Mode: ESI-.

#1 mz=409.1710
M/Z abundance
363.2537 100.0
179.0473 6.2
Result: Best ion formula, uncertain: C17H29O11-. A better scan would help confirm this. Some main peaks are unassigned, so the spectrum may be mixed. It comes off at 25.6 min. CE 35.

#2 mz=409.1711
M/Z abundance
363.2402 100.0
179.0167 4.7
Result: Ion formula C17H29O11-; adduct and structure open. This ion alone may not settle the call. Some main peaks are unassigned, so the spectrum may be mixed. It comes off at 26.0 min. CE 35.

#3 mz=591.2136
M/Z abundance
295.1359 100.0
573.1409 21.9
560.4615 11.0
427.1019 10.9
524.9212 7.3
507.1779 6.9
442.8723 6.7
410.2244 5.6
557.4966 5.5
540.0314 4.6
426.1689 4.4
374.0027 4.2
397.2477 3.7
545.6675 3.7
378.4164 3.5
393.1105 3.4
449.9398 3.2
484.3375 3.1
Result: Candidate ion formulas, none certain: C33H33F2N2O4S-, score 0.29. It comes off at 26.1 min. CE 35.

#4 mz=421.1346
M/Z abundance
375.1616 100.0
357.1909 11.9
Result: Ion formula C17H25O12-; adduct and structure open. A better scan would help confirm this. Some main peaks are unassigned, so the spectrum may be mixed. It comes off at 26.1 min. CE 35.

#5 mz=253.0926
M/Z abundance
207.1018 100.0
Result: Best ion formula, uncertain: C9H17O8-. Some main peaks are unassigned, so the spectrum may be mixed. It comes off at 26.3 min. CE 35.

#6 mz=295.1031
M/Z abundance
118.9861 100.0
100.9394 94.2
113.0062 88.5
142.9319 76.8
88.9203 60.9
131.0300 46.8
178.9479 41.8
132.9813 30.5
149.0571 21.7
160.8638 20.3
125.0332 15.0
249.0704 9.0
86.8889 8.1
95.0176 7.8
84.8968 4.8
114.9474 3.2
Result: Ion formula C11H19O9-; adduct and structure open. A better scan would help confirm this. Some main peaks are unassigned, so the spectrum may be mixed. It comes off at 26.3 min. CE 35.

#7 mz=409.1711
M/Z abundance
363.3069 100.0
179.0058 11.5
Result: Ion formula C17H29O11-; adduct and structure open. A better scan would help confirm this. Some main peaks are unassigned, so the spectrum may be mixed. It comes off at 26.4 min. CE 35.

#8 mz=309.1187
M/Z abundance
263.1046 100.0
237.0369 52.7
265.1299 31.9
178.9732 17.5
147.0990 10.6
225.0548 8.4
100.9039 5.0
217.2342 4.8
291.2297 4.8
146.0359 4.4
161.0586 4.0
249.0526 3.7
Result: Best ion formula, uncertain: C12H21O9-. A better scan would help confirm this. Some main peaks are unassigned, so the spectrum may be mixed. It comes off at 26.5 min. CE 35.

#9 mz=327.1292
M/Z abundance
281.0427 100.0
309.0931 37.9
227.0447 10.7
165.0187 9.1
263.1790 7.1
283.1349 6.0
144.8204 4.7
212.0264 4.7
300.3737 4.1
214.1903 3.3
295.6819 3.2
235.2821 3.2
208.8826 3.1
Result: Best ion formula, uncertain: C12H23O10-. This ion alone may not settle the call. Some main peaks are unassigned, so the spectrum may be mixed. It comes off at 26.5 min. CE 35.

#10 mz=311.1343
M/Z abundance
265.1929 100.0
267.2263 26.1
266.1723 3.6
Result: Best ion formula, uncertain: C12H23O9-. A better scan would help confirm this. Some main peaks are unassigned, so the spectrum may be mixed. It comes off at 26.7 min. CE 35.

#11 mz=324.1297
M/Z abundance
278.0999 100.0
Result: Ion formula C12H22NO9-; adduct and structure open. A better scan would help confirm this. Estimated probability 0.92. It comes off at 26.7 min. CE 35.

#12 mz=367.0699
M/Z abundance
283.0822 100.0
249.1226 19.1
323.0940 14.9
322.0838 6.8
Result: Candidate ion formulas, none certain: C15H16N2O7P-, score 0.33. It comes off at 26.7 min. CE 35.

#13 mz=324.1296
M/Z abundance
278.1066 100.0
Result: Ion formula C12H22NO9-; adduct and structure open. A better scan would help confirm this. Some main peaks are unassigned, so the spectrum may be mixed. It comes off at 26.7 min. CE 35.

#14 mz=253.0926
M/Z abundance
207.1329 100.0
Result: Best ion formula, uncertain: C9H17O8-. Some main peaks are unassigned, so the spectrum may be mixed. It comes off at 26.8 min. CE 35.

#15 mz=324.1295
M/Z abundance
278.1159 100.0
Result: Ion formula C12H22NO9-; adduct and structure open. A better scan would help confirm this. Some main peaks are unassigned, so the spectrum may be mixed. It comes off at 26.8 min. CE 35.

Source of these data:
Listed for the study as a whole: Petroselinum crispum, blank sample
Mass spectrometer: LTQ-FT (Thermo Fisher Scientific)
Sample metadata: treatment: cultivation shelf grown; cultivar: Paramount; tissue: shoot
Project: LC-MS analysis of parsley
